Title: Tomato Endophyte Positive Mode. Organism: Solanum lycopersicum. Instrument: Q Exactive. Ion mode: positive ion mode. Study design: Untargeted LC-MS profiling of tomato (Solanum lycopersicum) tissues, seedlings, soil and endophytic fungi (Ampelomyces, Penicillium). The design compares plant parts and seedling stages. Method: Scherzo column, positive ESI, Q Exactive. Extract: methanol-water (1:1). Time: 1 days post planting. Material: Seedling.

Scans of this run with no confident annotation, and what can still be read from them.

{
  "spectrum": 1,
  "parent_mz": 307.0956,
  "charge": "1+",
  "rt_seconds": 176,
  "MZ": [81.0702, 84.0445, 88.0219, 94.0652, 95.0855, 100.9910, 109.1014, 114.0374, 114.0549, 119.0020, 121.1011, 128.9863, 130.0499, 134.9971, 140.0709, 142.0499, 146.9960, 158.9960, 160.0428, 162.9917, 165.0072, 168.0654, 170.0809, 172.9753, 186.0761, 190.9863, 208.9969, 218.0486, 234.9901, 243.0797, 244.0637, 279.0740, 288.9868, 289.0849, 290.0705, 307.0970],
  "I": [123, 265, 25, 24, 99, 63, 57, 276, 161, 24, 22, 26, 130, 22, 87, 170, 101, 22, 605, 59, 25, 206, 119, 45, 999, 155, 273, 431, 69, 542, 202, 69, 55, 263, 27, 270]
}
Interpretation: Best ion formula, uncertain: C11H19N2O6S+. Confidence 0.52.
Peak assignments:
- 307.0970 precursor
- 289.0849 C11H17N2O5S+ loss of H2O
- 244.0637 C10H14NO4S+ loss of CH5NO2
- 243.0797 C10H15N2O3S+ loss of CH2O2 + H2O
- 218.0486 C8H12NO4S+ loss of C3H7NO2
- 186.0761 C8H12NO4+ loss of C3H7NO2S
- 170.0809 C8H12NO3+ loss of C3H7NO3S
- 168.0654 C8H10NO3+ loss of C3H9NO3S
- 160.0428 C6H10NO2S+ loss of C5H9NO4
- 142.0499 C6H8NO3+ loss of C5H11NO3S
- 140.0709 C7H10NO2+ loss of C4H9NO4S
- 130.0499 C5H8NO3+ loss of C6H11NO3S
- 114.0549 C5H8NO2+ loss of C6H11NO4S
- 114.0374 C5H8NS+ loss of C6H11NO6
- 109.1014 C8H13+ loss of C3H6N2O6S
- 95.0855 C7H11+
- 84.0445 C4H6NO+
- 81.0702 C6H9+

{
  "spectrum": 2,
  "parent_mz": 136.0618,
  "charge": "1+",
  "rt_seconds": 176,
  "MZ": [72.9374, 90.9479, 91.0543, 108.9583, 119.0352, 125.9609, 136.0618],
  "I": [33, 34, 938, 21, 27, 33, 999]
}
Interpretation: Ion formula C5H6N5+; adduct and structure open.

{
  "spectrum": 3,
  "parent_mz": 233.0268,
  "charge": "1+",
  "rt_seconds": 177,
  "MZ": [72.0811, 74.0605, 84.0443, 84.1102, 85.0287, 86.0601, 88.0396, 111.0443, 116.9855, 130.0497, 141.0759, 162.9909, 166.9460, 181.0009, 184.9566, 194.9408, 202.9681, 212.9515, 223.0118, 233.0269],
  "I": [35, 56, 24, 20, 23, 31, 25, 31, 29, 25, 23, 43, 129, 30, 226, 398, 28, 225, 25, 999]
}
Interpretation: Best ion formula, uncertain: C6H10NaO8+. This scan alone may not settle the call.

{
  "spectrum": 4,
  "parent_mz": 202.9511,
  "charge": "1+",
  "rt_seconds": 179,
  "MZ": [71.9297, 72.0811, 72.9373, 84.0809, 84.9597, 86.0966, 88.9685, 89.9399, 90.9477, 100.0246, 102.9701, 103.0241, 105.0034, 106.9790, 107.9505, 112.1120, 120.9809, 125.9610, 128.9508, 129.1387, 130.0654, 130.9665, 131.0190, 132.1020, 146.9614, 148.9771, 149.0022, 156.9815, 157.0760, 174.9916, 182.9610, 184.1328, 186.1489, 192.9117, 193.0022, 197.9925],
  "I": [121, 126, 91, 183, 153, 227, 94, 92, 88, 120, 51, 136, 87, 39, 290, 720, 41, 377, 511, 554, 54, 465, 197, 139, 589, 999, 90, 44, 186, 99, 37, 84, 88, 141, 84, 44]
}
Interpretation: Reads as iron adduct ion (FeC4H5NO5+). Confidence 0.93.

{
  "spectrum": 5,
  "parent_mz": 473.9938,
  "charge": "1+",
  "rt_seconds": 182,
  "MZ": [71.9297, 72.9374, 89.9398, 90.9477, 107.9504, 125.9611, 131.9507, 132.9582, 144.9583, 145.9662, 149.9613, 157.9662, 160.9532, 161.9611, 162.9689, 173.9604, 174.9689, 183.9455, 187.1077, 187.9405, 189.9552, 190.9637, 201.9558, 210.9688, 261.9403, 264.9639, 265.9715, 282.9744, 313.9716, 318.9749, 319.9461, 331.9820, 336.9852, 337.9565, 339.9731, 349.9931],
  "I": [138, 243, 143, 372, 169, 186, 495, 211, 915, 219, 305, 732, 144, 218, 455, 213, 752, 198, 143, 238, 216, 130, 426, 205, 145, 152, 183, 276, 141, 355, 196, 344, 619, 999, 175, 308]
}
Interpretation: Likely inorganic or metal-containing ion. Confidence 0.80.

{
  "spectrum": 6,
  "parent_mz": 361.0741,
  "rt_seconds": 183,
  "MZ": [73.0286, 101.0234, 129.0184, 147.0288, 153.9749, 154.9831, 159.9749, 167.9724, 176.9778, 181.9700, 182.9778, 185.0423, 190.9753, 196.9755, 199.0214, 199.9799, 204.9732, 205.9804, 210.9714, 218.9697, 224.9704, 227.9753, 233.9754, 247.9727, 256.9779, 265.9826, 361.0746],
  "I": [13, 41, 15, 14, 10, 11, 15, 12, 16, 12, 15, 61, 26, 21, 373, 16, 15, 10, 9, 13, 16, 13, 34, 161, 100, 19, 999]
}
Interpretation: Tentatively ascorbyl glucoside, O=C1OC(C(O)CO)C(O)=C1OC1OC(CO)C(O)C(O)C1O or a related isomer (C12H18O11, [M+Na]+). Confidence 0.59.
Peak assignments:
- 361.0746 precursor
- 199.0214 C6H8NaO6+ loss of C6H10O5
- 185.0423 C6H10NaO5+ loss of C6H8O6
- 182.9778 C3H3O9+ loss of C9H15NaO2
- 129.0184 C5H5O4+
- 101.0234 C4H5O3+
Possible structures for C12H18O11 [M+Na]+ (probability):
- ascorbyl glucoside, O=C1OC(C(O)CO)C(O)=C1OC1OC(CO)C(O)C(O)C1O (59%)
- O=C1OC(C(O)CO)C(O)=C1OC1(CO)OCC(O)C(O)C1O (4%)
- none of these (37%)

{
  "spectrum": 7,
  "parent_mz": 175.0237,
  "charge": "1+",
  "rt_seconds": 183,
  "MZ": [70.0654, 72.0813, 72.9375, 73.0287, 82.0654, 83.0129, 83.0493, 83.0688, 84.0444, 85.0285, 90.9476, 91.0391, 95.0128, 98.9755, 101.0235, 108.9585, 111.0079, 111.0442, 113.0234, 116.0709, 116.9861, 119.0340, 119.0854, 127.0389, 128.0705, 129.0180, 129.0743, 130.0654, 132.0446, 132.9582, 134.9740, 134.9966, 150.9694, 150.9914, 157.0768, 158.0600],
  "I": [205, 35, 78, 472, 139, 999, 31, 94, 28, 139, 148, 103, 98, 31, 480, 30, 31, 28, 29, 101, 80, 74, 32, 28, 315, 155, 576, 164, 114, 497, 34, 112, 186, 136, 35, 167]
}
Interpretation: Losses from the precursor: CH2O2 to 129.0180, C2H2O3 to 101.0235. Small ions: 101.0235 C4H5O3+, 95.0128 C5H3O2+, 85.0285 C4H5O2+, 83.0129 C4H3O2+, 73.0287 C3H5O2+.

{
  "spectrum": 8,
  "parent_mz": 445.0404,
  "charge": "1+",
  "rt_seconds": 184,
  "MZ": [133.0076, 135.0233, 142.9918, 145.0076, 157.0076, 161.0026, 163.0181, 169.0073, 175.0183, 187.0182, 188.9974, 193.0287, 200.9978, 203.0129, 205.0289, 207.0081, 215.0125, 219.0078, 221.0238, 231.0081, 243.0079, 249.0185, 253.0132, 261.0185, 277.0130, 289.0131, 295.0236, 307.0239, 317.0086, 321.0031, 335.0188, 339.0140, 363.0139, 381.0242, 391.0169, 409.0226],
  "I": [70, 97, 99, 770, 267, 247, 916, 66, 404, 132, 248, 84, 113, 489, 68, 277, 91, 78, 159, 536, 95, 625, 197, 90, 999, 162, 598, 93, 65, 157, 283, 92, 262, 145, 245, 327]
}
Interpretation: Losses from the precursor: CH2O2 + H2O to 381.0242. Candidate ion formulas, none certain: C12H19N2O12P2+ (score 0.76, explains 95%); C15H18NaO12S+ (score 0.23, explains 91%). The first would be C12H18N2O12P2 as [M+H]+. If C12H19N2O12P2+: main product ions: 381.0242 C11H15N2O9P2+, 363.0139 C11H13N2O8P2+, 339.0140 C9H13N2O8P2+, 335.0188 C10H13N2O7P2+, 321.0031 C9H11N2O7P2+, 317.0086 C10H11N2O6P2+, 307.0239 C9H13N2O6P2+, 295.0236 C8H13N2O6P2+, 289.0131 C9H11N2O5P2+, 277.0130 C8H11N2O5P2+, 261.0185 C8H11N2O4P2+, 253.0132 C6H11N2O5P2+, 249.0185 C7H11N2O4P2+, 243.0079 C8H9N2O3P2+, 231.0081 C7H9N2O3P2+, 221.0238 C6H11N2O3P2+, 219.0078 C6H9N2O3P2+, 207.0081 C5H9N2O3P2+.

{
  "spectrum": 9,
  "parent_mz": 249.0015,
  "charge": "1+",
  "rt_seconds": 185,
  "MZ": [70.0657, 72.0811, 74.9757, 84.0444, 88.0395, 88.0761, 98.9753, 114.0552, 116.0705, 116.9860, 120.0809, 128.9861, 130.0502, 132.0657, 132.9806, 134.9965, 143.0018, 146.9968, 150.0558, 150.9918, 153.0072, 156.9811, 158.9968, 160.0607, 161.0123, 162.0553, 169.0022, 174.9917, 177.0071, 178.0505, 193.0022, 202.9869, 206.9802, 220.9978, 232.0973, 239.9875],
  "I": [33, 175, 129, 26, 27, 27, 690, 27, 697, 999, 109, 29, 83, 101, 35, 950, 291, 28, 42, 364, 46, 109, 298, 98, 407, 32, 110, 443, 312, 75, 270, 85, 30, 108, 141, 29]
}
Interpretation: Unknown.

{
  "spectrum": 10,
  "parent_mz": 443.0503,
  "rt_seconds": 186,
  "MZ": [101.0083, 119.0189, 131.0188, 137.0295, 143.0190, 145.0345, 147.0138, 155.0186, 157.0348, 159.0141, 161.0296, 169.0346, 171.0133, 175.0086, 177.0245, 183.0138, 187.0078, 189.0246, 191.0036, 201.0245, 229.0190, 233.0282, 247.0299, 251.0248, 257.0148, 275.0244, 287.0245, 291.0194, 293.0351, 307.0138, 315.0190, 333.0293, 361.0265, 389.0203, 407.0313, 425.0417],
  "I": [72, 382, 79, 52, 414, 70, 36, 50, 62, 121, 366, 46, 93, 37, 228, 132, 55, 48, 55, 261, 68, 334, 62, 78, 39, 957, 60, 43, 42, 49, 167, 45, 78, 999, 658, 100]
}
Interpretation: Losses from the precursor: 3 H2O to 389.0203. Candidate ion formulas, none certain: C18H14F3N2O6S+ (score 0.18, explains 94%).

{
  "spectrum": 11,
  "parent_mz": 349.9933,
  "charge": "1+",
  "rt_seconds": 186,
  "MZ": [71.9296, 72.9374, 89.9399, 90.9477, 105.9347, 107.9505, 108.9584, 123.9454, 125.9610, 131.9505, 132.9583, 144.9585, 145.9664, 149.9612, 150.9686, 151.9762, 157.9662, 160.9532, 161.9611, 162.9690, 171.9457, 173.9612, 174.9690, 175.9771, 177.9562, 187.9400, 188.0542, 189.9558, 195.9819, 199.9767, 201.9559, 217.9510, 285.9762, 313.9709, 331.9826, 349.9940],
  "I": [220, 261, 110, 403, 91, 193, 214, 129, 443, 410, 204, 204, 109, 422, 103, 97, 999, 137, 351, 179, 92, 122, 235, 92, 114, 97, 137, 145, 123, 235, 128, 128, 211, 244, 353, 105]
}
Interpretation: Likely inorganic or metal-containing ion. Confidence 0.80.

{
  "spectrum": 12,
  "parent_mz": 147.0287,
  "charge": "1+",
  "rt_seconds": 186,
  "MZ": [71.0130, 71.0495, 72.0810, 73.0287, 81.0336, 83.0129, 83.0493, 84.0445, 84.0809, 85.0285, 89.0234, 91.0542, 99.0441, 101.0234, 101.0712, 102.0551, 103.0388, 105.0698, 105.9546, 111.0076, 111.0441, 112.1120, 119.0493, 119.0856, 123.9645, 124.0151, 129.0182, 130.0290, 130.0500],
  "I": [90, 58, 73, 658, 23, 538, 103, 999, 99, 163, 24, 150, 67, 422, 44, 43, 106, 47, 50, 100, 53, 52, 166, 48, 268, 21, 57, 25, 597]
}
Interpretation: Ion formula C5H7O5+; adduct and structure open. May be an in-source fragment.

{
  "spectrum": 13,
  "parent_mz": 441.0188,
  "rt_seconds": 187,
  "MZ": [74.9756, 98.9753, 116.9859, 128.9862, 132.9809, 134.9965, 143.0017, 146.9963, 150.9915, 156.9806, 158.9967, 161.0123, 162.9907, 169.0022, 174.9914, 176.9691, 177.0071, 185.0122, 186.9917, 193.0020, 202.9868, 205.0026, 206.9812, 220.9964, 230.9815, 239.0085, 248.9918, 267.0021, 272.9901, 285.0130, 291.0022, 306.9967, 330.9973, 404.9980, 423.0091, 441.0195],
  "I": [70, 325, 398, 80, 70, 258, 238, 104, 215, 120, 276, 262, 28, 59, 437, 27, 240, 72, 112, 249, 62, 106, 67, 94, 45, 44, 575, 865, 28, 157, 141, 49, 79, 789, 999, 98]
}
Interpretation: Losses from the precursor: H2O to 423.0091, 2 H2O to 404.9980. Candidate ion formulas, none certain: C15H15NaO12P+ (score 0.20, explains 95%); C11H13N4O13S+ (score 0.14, explains 97%).

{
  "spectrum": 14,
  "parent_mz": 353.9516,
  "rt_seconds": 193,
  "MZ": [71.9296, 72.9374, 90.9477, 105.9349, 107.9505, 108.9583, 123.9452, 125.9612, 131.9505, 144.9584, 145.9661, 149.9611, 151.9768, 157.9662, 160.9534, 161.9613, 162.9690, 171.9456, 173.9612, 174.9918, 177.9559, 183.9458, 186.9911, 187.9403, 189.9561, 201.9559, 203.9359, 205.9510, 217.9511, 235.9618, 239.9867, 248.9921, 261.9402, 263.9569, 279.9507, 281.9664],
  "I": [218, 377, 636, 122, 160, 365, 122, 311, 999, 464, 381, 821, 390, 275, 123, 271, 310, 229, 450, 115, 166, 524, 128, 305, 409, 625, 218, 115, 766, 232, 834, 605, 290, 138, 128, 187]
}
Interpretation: Likely inorganic or metal-containing ion. Confidence 0.80.

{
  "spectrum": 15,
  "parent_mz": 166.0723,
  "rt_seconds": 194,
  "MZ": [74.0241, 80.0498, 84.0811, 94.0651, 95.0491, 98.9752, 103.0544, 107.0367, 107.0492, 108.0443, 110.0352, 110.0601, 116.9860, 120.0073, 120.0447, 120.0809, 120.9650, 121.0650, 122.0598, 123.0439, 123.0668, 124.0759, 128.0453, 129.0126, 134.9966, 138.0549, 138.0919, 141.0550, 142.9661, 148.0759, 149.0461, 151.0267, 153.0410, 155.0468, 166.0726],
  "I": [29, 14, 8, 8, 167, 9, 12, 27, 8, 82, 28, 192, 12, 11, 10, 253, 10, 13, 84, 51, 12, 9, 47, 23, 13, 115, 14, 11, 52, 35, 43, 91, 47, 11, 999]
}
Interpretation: Likely formula C6H7N5O ([M+H]+, ion C6H8N5O+).

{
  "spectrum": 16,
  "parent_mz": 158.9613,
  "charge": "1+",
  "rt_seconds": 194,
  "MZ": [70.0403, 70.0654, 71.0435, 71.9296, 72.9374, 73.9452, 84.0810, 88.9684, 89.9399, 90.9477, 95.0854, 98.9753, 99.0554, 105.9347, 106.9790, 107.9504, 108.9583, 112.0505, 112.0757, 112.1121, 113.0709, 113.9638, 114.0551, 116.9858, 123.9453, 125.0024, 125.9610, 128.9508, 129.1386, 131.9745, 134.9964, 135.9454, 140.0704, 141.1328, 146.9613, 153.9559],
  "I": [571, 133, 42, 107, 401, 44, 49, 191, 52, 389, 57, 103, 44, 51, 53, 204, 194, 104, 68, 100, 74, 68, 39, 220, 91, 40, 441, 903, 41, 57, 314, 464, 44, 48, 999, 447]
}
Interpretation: Likely inorganic or metal-containing ion. Confidence 0.80.
